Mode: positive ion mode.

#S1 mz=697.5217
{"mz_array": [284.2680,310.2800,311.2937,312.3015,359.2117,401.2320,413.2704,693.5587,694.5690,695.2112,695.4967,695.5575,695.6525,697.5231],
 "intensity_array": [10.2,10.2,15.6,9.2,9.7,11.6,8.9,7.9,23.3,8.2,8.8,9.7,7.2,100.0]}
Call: Ion formula probably C38H74NaO9+. This ion alone may not settle the call. RT = 561 s

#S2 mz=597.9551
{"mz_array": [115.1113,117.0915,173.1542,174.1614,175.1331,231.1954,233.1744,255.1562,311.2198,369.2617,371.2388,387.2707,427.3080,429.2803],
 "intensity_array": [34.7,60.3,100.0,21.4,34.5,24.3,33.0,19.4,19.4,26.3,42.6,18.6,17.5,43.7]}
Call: Low-mass fragments fit 173.1542 C10H21O2+, 117.0915 C6H13O2+. RT = 510 s

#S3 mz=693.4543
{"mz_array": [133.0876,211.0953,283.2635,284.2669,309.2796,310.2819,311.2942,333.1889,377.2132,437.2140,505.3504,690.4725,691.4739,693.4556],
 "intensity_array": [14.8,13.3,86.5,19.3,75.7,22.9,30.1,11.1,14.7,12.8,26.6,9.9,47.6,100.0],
 "assignment": ["","","","","C20H37O2+","","C20H39O2+","","","C21H34NaO8+","","","","C37H66NaO10+ (precursor)"]}
Call: Ion formula probably C37H66NaO10+. RT = 495 s

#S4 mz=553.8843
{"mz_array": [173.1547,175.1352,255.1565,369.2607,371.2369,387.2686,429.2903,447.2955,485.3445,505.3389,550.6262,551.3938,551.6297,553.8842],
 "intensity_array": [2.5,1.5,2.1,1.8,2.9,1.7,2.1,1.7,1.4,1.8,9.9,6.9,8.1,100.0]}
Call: Low-mass fragments fit 173.1547 C10H21O2+. RT = 492 s

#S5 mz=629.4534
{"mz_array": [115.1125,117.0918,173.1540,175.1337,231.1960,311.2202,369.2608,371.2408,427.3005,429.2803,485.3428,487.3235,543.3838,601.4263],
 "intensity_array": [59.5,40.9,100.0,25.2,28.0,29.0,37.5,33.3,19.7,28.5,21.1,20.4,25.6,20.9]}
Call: Low-mass fragments fit 117.0918 C6H13O2+, 115.1125 C7H15O+. RT = 520 s

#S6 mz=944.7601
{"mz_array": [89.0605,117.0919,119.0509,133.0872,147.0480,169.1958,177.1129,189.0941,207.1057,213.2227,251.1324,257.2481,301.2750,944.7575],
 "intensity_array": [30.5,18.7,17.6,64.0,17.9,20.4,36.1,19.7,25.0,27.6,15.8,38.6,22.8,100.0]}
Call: Low-mass fragments fit 169.1958 C12H25+, 117.0919 C6H13O2+, 89.0605 C4H9O2+. Often a marker: 89.0605 (polyethylene glycol unit); isomers are possible. RT = 560 s

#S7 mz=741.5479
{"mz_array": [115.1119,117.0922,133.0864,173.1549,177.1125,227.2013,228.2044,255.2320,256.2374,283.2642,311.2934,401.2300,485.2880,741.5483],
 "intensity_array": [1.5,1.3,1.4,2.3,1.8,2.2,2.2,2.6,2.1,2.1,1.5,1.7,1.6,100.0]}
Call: No confident match or formula. RT = 556 s

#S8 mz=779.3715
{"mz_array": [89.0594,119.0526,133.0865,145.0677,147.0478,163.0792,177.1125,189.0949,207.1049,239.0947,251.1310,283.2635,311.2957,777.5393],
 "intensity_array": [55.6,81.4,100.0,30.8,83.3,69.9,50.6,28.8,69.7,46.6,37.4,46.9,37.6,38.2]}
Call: Low-mass fragments fit 89.0594 C4H9O2+. Often a marker: 89.0594 (polyethylene glycol unit); isomers are possible. RT = 541 s

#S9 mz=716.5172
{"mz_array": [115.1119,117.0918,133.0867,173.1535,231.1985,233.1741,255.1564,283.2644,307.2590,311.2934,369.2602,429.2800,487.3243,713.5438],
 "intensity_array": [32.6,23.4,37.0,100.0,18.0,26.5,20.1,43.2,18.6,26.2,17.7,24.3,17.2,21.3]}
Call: Low-mass fragments fit 117.0918 C6H13O2+. RT = 551 s

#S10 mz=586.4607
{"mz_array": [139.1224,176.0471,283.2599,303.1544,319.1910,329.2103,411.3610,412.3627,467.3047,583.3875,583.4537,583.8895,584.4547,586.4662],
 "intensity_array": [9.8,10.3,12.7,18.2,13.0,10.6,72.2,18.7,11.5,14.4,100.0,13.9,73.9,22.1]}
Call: Ion formula probably C40H60NO2+. A better scan would help confirm this. Much of the strong signal is not assigned to this ion. RT = 536 s

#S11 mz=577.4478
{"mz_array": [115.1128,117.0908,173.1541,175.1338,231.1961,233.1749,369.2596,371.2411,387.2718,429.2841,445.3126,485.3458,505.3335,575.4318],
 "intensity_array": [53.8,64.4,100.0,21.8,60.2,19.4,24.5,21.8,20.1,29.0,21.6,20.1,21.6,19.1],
 "assignment": ["C7H15O+","C6H13O2+","C10H21O2+","C9H19O3+","C13H27O3+","C12H25O4+","","C20H35O6+","C21H39O6+","","","","",""]}
Call: Ion formula probably C35H61O6+. A better scan would help confirm this. (p = 0.83). RT = 502 s

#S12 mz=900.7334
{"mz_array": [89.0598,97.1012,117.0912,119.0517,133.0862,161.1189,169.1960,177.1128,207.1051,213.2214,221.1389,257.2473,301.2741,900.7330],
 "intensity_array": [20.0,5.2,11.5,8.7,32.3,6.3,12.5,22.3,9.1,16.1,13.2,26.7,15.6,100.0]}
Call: Low-mass fragments fit 169.1960 C12H25+, 97.1012 C7H13+, 89.0598 C4H9O2+. Often a marker: 89.0598 (polyethylene glycol unit); isomers are possible. RT = 562 s

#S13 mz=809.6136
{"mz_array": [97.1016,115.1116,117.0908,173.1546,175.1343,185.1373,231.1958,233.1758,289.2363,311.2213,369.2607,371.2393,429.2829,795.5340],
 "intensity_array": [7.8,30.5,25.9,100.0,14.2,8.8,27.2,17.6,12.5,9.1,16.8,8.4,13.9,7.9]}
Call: Low-mass fragments fit 173.1546 C10H21O2+, 97.1016 C7H13+. RT = 582 s

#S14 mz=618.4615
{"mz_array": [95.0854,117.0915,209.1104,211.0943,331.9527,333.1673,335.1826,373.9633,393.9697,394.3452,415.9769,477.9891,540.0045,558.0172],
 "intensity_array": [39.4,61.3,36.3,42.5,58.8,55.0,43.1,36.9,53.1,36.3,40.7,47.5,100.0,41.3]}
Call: Low-mass fragments fit 117.0915 C6H13O2+, 95.0854 C7H11+. RT = 522 s

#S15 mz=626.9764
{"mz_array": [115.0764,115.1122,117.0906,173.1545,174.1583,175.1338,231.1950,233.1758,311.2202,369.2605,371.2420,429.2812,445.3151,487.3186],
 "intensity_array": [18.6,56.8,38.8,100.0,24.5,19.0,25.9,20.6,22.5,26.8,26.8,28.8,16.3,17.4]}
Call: Low-mass fragments fit 173.1545 C10H21O2+, 115.1122 C7H15O+, 115.0764 C6H11O2+. RT = 522 s

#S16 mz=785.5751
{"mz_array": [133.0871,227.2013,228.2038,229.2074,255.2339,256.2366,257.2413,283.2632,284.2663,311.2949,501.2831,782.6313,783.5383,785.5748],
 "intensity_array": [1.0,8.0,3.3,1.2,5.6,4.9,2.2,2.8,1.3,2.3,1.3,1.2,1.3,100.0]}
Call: Composition C42H82NaO11+; not identified further. This ion alone may not settle the call. RT = 554 s

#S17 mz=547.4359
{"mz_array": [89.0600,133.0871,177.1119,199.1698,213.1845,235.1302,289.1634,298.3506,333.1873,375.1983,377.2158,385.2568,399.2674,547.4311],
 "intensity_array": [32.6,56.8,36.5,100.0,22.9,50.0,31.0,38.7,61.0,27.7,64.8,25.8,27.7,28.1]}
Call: Ion formula probably C34H59O5+. Much of the strong signal is not assigned to this ion. RT = 552 s

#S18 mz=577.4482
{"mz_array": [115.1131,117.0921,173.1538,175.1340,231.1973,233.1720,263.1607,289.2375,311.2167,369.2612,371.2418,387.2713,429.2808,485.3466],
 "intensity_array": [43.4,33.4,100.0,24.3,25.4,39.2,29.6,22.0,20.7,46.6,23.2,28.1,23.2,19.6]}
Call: Ion formula probably C35H61O6+. A better scan would help confirm this. RT = 503 s

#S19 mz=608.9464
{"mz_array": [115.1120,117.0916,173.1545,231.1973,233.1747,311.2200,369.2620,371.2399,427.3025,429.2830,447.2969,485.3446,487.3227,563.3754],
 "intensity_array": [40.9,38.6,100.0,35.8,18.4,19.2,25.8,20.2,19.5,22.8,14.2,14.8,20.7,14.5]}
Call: Low-mass fragments fit 173.1545 C10H21O2+, 117.0916 C6H13O2+. RT = 509 s

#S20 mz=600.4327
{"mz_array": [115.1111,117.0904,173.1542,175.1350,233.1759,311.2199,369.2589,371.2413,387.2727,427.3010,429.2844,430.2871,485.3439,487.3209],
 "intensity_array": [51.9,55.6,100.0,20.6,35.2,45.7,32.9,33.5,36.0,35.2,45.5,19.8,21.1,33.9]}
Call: Low-mass fragments fit 173.1542 C10H21O2+. RT = 510 s

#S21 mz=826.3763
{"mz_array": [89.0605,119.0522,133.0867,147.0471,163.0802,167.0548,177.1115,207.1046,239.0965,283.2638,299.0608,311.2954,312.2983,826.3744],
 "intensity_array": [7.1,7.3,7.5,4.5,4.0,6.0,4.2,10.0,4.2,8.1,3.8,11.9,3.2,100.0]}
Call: Low-mass fragments fit 89.0605 C4H9O2+. Often a marker: 89.0605 (polyethylene glycol unit); isomers are possible. RT = 540 s

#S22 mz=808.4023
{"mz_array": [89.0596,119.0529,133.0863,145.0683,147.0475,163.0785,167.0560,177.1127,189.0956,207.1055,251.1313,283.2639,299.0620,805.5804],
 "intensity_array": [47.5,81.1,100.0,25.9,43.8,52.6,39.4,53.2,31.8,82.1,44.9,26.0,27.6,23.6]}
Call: Low-mass fragments fit 89.0596 C4H9O2+. Often a marker: 89.0596 (polyethylene glycol unit); isomers are possible. RT = 512 s

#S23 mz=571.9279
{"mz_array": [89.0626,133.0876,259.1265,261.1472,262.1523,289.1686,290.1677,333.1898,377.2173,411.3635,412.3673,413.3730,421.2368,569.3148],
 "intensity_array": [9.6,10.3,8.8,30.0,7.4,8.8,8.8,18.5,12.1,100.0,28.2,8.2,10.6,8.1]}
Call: Unknown. RT = 551 s

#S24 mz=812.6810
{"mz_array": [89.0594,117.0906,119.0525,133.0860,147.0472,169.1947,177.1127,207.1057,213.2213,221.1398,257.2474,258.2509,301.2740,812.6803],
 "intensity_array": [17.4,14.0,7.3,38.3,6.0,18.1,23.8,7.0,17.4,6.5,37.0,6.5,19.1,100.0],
 "assignment": ["","C6H13O2+","","","","C12H25+","","","C14H29O+","","C16H33O2+","","C18H37O3+","C44H94NO11+ (precursor)"]}
Call: Likely formula C44H90O11 ([M+NH4]+, ion C44H94NO11+). (p = 0.90). RT = 567 s.
Possible structures for C44H90O11 [M+NH4]+ (probability): CCCCCCCCCCCCOCCOCCOCCOCCOCCOCCOCCOCCOCCOCCOCCCCCCCCCCCC 48% | none of these 52%

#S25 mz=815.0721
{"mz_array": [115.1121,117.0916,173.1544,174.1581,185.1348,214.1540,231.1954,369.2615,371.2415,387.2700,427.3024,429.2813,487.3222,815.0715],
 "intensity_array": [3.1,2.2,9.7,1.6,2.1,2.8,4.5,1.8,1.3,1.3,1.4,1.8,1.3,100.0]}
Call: Low-mass fragments fit 173.1544 C10H21O2+, 117.0916 C6H13O2+, 115.1121 C7H15O+. RT = 581 s

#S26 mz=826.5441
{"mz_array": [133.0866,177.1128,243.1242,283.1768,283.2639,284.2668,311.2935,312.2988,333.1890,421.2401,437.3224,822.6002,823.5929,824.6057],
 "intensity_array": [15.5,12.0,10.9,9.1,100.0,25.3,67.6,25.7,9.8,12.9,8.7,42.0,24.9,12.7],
 "assignment": ["","","C12H19O5+","C12H27O7+","","","C20H39O2+","","C16H29O7+","","C33H41+","","",""]}
Call: Tentatively the lipid PI 32:1 (C41H77O13P, [M+NH4]+). A better scan would help confirm this. (p = 0.64). RT = 498 s

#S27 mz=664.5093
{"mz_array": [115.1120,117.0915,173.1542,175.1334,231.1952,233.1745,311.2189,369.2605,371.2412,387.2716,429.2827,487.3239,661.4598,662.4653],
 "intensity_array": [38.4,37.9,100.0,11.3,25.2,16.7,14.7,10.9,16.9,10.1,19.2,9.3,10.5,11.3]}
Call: Low-mass fragments fit 173.1542 C10H21O2+, 117.0915 C6H13O2+. RT = 529 s

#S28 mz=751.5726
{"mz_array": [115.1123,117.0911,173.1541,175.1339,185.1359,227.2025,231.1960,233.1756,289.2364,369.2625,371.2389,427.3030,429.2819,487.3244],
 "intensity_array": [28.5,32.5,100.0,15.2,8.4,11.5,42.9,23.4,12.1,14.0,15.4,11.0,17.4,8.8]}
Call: Low-mass fragments fit 173.1541 C10H21O2+, 115.1123 C7H15O+. RT = 559 s

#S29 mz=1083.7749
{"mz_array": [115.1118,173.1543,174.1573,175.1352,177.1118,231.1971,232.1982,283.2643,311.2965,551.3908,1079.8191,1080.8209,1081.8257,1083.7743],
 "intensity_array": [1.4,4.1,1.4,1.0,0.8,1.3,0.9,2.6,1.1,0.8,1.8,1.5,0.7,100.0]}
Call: Low-mass fragments fit 173.1543 C10H21O2+. RT = 492 s

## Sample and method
Organism or sample type: Homo sapiens
MS platform: maXis
Study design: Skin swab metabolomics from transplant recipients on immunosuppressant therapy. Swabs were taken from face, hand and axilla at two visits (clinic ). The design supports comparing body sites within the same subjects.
Run details: time: clinic visit; clinical group: transplant recipients, chronic illness; side: Left; extract: methanol 100%; treatment: immunosuppressant therapy after organ transplant; method: reverse phase C18, ESI positive, maXis Impact HD; material: hand skin swab
Study: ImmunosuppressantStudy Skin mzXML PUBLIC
